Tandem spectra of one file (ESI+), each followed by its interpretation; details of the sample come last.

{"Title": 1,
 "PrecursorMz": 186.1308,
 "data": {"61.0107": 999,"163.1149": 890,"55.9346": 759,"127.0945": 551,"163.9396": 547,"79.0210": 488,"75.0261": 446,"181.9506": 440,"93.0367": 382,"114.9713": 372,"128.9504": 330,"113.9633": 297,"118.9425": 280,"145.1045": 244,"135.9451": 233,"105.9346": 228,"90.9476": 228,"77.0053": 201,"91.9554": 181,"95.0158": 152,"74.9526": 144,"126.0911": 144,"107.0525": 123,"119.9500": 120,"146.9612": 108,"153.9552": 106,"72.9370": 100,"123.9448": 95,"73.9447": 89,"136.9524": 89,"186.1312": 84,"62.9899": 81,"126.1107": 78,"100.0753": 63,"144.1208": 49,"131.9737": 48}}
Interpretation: Tentative composition C10H20NS+. Much of the strong signal is not assigned to this ion.

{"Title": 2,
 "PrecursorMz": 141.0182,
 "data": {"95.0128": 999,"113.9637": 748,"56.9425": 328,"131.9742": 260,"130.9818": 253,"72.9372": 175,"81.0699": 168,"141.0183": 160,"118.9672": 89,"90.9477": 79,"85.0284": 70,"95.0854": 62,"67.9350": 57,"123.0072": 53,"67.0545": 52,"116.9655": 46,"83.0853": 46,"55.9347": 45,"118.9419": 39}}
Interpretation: Ion C6H5O4+, likely [M+H]+ of C6H4O4; structure open. Much of the strong signal is not assigned to this ion.

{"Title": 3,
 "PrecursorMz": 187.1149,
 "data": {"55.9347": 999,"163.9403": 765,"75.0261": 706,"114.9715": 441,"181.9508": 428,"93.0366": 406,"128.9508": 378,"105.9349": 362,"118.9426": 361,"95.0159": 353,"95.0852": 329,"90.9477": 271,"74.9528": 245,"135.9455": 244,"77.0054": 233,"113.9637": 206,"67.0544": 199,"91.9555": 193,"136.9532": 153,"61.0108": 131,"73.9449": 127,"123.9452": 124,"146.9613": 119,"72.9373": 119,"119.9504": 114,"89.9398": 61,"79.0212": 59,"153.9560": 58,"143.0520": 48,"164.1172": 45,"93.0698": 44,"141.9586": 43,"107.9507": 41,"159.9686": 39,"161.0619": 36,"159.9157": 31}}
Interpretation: By mass alone: 95.0852 C7H11+, 67.0544 C5H7+.

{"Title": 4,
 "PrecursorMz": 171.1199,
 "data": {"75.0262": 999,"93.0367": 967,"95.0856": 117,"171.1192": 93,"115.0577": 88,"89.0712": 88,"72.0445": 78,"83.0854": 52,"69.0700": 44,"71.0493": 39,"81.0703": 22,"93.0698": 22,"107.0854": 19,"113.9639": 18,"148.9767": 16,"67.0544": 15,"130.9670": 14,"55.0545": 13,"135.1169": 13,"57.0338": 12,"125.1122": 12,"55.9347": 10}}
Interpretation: [M+H]+ of C10H18S; a weak lead is Grapefruit mercaptan, CC1=CCC(C(C)(C)S)CC1 or something close to it. (p = 0.52).
Chance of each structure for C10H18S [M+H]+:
- Grapefruit mercaptan, CC1=CCC(C(C)(C)S)CC1, p=0.14
- none of these, p=0.86
Annotated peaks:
- m/z 69.0700 C5H9+
- m/z 75.0262 C3H7S+ loss of C7H12
- m/z 83.0854 C6H11+ loss of C4H8S
- m/z 95.0856 C7H11+ loss of C3H8S
- m/z 115.0577 C6H11S+ loss of C4H8
- m/z 171.1192 precursor

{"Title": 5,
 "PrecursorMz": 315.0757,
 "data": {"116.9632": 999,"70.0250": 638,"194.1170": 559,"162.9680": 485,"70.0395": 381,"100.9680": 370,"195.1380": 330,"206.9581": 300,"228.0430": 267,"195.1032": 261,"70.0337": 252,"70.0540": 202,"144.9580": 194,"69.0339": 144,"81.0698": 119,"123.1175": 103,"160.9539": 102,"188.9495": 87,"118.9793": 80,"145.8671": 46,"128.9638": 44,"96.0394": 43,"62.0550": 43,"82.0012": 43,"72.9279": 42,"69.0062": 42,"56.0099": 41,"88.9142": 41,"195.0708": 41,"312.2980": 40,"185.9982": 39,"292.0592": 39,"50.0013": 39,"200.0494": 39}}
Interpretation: By mass alone: 123.1175 C9H15+, 81.0698 C6H9+, 70.0395 C2H4N3+, 69.0339 C4H5O+.

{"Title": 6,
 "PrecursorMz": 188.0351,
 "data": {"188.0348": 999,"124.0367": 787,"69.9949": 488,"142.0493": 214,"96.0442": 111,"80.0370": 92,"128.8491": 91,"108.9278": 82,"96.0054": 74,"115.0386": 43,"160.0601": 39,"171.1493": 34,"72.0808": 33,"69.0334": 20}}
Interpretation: [M+Na]+ of C5H11NO3S; best candidate, uncertain: Methionine sulfoxide, C[S+]([O-])CCC(N)C(=O)O.

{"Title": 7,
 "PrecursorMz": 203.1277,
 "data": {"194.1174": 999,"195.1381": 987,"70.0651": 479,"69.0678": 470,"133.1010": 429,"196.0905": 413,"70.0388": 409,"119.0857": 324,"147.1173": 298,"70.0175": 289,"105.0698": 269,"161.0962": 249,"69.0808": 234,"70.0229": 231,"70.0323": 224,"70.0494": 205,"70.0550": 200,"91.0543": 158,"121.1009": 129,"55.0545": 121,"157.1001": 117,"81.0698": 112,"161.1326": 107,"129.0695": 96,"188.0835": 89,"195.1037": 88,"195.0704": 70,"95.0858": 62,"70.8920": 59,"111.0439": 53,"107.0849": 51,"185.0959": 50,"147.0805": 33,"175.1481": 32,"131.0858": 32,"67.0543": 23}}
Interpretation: By mass alone: 95.0858 C7H11+, 81.0698 C6H9+, 70.0651 C4H8N+, 55.0545 C4H7+. Possible markers: 70.0651 (proline immonium).

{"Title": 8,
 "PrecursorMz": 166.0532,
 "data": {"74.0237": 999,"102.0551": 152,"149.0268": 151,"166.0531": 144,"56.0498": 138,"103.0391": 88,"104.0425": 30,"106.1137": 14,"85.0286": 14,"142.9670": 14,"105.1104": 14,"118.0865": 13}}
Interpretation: [M+H]+ of C5H11NO3S, probably Methionine sulfoxide, C[S+]([O-])CCC(N)C(=O)O. Class: Carboxylic acids and derivatives. (p = 0.84).
Chance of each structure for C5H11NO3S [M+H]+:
- Methionine sulfoxide, C[S+]([O-])CCC(N)C(=O)O, p=0.84
- none of these, p=0.16
Annotated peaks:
- m/z 56.0498 C3H6N+
- m/z 74.0237 C2H4NO2+ loss of C3H8OS
- m/z 102.0551 C4H8NO2+ (*CCC(N)C(=O)O)
- m/z 103.0391 C4H7O3+ loss of CH5NS
- m/z 149.0268 C5H9O3S+ loss of NH3
- m/z 166.0531 precursor

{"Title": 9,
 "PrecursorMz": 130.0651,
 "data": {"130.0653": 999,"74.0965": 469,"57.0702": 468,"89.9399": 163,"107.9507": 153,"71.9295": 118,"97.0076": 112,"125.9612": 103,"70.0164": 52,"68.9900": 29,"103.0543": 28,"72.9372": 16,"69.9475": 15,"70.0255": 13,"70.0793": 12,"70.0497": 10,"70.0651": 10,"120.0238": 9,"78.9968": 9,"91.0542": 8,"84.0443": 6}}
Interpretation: Tentative composition C9H8N+. The call may need more than this one scan. Much of the strong signal is not assigned to this ion.

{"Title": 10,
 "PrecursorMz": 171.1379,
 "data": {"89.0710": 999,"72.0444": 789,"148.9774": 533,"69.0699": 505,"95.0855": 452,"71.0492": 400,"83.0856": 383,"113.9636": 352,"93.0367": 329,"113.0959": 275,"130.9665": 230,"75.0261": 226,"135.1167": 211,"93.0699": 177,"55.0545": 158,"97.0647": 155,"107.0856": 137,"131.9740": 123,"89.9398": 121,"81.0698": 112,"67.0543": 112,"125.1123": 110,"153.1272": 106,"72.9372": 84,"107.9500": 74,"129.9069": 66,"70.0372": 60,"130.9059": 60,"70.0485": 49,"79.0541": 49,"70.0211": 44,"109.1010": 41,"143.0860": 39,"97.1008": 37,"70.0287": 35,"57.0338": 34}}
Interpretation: Ion C10H19O2+, likely [M+H]+ of C10H18O2; structure open. Much of the strong signal is not assigned to this ion.

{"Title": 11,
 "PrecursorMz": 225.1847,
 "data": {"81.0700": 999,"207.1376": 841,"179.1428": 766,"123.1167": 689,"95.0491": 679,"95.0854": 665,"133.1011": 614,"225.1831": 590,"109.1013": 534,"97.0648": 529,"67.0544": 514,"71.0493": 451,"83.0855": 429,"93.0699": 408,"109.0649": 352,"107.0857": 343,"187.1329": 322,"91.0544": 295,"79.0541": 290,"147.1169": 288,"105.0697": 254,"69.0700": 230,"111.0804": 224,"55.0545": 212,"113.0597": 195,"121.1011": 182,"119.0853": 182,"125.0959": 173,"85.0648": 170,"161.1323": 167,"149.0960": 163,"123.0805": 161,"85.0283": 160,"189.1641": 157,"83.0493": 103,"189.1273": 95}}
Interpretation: Losses from the precursor: 2 H2O to 189.1641, C2H6O to 179.1428. By mass alone: 125.0959 C8H13O+, 123.1167 C9H15+, 123.0805 C8H11O+, 121.1011 C9H13+, 113.0597 C6H9O2+, 111.0804 C7H11O+, 109.1013 C8H13+, 109.0649 C7H9O+, 107.0857 C8H11+, 97.0648 C6H9O+, 95.0854 C7H11+, 95.0491 C6H7O+, 93.0699 C7H9+, 85.0648 C5H9O+, 85.0283 C4H5O2+, 83.0855 C6H11+, 83.0493 C5H7O+, 81.0700 C6H9+, 79.0541 C6H7+, 71.0493 C4H7O+, 69.0700 C5H9+, 67.0544 C5H7+, 55.0545 C4H7+.

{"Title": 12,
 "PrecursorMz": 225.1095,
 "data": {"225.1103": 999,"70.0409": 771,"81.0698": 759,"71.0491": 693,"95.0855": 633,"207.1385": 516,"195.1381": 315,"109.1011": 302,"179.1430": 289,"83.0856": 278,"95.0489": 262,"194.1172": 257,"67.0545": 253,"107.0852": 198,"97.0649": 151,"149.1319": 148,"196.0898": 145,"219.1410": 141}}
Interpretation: Tentative composition C10H18NaO4+. The call may need more than this one scan. (p = 0.58).
Annotated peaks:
- m/z 67.0545 C5H7+
- m/z 71.0491 C4H7O+
- m/z 81.0698 C6H9+
- m/z 83.0856 C6H11+
- m/z 95.0489 C6H7O+
- m/z 95.0855 C7H11+
- m/z 97.0649 C6H9O+
- m/z 107.0852 C8H11+
- m/z 109.1011 C8H13+
- m/z 225.1103 precursor

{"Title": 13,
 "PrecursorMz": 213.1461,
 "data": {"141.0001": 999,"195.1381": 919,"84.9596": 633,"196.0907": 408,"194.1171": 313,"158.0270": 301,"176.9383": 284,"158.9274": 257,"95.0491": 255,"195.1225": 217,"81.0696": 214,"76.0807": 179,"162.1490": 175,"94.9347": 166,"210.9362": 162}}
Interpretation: By mass alone: 162.1490 C8H20NO2+.

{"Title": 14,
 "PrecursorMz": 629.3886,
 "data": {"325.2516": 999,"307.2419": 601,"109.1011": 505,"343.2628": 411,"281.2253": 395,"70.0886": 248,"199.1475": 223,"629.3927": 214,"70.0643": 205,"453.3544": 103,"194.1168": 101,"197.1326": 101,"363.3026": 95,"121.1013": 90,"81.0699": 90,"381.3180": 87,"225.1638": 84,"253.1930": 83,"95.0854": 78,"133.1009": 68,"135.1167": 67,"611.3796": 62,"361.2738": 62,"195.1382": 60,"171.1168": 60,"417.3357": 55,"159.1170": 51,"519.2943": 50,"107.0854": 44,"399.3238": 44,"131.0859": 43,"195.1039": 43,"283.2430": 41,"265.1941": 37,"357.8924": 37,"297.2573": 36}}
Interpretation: By mass alone: 171.1168 C13H15+, 159.1170 C12H15+, 135.1167 C10H15+, 133.1009 C10H13+, 121.1013 C9H13+, 109.1011 C8H13+, 95.0854 C7H11+, 81.0699 C6H9+.

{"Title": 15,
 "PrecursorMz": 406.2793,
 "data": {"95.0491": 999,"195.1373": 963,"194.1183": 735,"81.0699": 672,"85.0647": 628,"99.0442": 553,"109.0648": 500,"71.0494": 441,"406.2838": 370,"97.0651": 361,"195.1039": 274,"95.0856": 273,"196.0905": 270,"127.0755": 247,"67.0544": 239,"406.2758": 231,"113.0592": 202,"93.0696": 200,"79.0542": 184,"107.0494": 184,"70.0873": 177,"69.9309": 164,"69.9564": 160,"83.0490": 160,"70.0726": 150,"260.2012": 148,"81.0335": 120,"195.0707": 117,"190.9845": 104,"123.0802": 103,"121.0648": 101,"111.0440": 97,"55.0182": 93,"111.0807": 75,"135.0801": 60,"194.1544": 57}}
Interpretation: Tentative composition C20H40NO7+. (p = 0.53).
Annotated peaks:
- m/z 55.0182 C3H3O+
- m/z 67.0544 C5H7+
- m/z 71.0494 C4H7O+
- m/z 79.0542 C6H7+
- m/z 81.0335 C5H5O+
- m/z 81.0699 C6H9+
- m/z 83.0490 C5H7O+
- m/z 85.0647 C5H9O+
- m/z 93.0696 C7H9+
- m/z 95.0491 C6H7O+
- m/z 95.0856 C7H11+
- m/z 97.0651 C6H9O+
- m/z 99.0442 C5H7O2+
- m/z 107.0494 C7H7O+
- m/z 109.0648 C7H9O+
- m/z 111.0440 C6H7O2+
- m/z 111.0807 C7H11O+
- m/z 113.0592 C6H9O2+
- m/z 121.0648 C8H9O+
- m/z 123.0802 C8H11O+
- m/z 127.0755 C7H11O2+
- m/z 135.0801 C9H11O+
- m/z 194.1183 C11H16NO2+
- m/z 194.1544 C12H20NO+
- m/z 195.1039 C14H13N+•
- m/z 195.1373 C12H19O2+
- m/z 260.2012 C17H26NO+
- m/z 406.2758 precursor
- m/z 406.2838 precursor

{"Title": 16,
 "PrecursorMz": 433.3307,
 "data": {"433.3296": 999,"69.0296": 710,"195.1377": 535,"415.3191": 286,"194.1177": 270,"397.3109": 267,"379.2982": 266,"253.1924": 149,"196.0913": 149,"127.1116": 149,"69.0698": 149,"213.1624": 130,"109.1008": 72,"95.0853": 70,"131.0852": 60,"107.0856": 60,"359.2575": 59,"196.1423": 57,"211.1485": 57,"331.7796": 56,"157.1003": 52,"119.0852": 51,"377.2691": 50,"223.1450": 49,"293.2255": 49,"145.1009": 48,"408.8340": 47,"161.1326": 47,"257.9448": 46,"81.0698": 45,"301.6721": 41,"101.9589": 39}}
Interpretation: Composition C27H45O4+; not identified further. Class: Steroids and steroid derivatives. (p = 0.98).
Chance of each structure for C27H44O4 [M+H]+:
- Calcitetrol, C=C1C(=CC=C2CCCC3(C)C2CCC3C(C)CCC(O)C(C)(C)O)CC(O)CC1O, p=0.25
- 1-alpha-25,26-dihydroxy-vitamin D3, C=C1C(=CC=C2CCCC3(C)C2CCC3C(C)CCCC(C)(O)CO)CC(O)CC1O, p=0.10
- CC(C)CCCC(C)C1CCC2(O)C3=CC(=O)C4(O)CC(O)CCC4(C)C3CCC12C, p=0.10
- none of these, p=0.55
Annotated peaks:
- m/z 69.0698 C5H9+
- m/z 81.0698 C6H9+
- m/z 95.0853 C7H11+
- m/z 107.0856 C8H11+
- m/z 109.1008 C8H13+
- m/z 119.0852 C9H11+
- m/z 127.1116 C8H15O+
- m/z 131.0852 C10H11+
- m/z 145.1009 C11H13+
- m/z 157.1003 C12H13+
- m/z 161.1326 C12H17+
- m/z 195.1377 C12H19O2+
- m/z 211.1485 C16H19+
- m/z 359.2575 C23H35O3+ loss of C4H10O
- m/z 377.2691 C23H37O4+ loss of C4H8
- m/z 379.2982 C27H39O+ loss of 3 H2O
- m/z 397.3109 C27H41O2+ loss of 2 H2O
- m/z 415.3191 C27H43O3+ loss of H2O
- m/z 433.3296 precursor
